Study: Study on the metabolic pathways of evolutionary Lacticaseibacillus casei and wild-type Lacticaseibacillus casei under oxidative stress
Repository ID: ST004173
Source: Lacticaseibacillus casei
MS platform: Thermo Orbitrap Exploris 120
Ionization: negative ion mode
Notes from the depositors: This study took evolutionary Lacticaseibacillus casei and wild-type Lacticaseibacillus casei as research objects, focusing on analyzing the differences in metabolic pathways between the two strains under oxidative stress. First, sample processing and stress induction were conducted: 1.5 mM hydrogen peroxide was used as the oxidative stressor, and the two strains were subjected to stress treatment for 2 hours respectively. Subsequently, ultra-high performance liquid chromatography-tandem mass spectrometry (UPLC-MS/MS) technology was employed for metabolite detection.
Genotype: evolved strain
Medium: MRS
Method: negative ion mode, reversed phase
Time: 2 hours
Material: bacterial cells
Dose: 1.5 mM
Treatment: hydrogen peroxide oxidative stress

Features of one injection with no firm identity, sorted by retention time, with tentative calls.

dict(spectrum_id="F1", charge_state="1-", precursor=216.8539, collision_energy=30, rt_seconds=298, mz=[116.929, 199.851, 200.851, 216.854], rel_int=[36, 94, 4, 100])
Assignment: Reads as inorganic or metal-containing ion.

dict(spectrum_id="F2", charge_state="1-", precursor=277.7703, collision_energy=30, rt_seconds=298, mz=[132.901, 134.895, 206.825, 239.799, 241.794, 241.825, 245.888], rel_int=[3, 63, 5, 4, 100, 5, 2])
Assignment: Reads as inorganic or metal-containing ion.

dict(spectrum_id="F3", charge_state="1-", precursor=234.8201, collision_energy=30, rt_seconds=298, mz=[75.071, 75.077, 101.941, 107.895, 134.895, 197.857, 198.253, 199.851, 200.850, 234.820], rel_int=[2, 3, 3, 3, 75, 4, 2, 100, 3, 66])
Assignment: Reads as inorganic or metal-containing ion.

dict(spectrum_id="F4", charge_state="1-", precursor=553.3150, collision_energy=30, rt_seconds=299, mz=[87.045, 116.928, 152.996, 241.218, 255.233, 256.237, 553.309], rel_int=[18, 3, 3, 3, 100, 3, 3], assignment=["C4H7O2-", "", "", "", "C16H31O2-", "", "C26H50O10P- (precursor)"])
Assignment: Best ion formula, uncertain: C26H50O10P-.

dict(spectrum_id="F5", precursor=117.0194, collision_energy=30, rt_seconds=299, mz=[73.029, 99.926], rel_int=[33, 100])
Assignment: Composition C4H5O4-; not identified further. The spectrum may be mixed.

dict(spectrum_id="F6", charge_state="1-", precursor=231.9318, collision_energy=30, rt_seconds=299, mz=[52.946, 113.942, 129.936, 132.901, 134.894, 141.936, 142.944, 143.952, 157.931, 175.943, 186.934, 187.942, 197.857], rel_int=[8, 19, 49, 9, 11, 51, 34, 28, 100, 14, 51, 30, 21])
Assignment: Reads as inorganic or metal-containing ion.

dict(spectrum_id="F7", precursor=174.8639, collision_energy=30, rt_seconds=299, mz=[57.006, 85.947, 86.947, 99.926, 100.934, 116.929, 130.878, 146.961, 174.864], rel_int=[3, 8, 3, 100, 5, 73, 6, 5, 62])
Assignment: Reads as inorganic or metal-containing ion.

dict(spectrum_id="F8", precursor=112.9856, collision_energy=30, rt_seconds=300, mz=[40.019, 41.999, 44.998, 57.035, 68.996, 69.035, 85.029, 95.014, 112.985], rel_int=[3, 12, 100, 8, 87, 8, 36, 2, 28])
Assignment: Composition C2F3O2-; not identified further.

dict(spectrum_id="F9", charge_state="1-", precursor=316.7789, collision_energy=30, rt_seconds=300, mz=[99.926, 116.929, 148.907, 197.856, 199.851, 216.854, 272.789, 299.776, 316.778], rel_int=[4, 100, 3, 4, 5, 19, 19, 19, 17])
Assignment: Reads as inorganic or metal-containing ion.

dict(spectrum_id="F10", precursor=311.2229, collision_energy=30, rt_seconds=300, mz=[100.934, 199.851, 201.114, 223.171, 275.201, 293.212, 311.222], rel_int=[3, 9, 4, 3, 10, 21, 100], assignment=["", "", "C10H17O4- loss of C8H14", "C14H23O2- loss of C4H8O2", "C18H27O2- loss of 2 H2O", "C18H29O3- loss of H2O", "C18H31O4- (precursor)"])
Assignment: C18H31O4-; most likely C18H32O4 as [M-H]-. No structure assigned. Class: Fatty Acyls. This scan alone may not settle the call. The spectrum may be mixed.

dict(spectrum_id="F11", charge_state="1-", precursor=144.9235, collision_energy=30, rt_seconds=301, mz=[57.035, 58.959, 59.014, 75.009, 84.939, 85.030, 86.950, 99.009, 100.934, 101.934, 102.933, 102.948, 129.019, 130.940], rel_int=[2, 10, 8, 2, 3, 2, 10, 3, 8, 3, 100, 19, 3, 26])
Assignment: Reads as inorganic or metal-containing ion.

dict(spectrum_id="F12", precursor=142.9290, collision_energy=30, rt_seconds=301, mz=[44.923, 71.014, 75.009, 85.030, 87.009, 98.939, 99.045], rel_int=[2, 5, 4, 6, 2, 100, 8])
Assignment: Reads as inorganic or metal-containing ion.

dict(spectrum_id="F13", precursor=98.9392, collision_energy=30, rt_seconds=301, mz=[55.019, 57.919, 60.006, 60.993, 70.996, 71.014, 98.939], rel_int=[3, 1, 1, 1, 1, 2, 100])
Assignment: Unassigned.

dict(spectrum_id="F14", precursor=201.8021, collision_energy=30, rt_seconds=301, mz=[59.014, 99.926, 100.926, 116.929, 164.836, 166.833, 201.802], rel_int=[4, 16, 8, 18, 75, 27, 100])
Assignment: Reads as inorganic or metal-containing ion.

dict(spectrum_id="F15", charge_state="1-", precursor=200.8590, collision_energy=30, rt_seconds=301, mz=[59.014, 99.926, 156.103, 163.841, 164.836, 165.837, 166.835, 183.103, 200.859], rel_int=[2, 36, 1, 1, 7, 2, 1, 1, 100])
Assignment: Reads as inorganic or metal-containing ion.
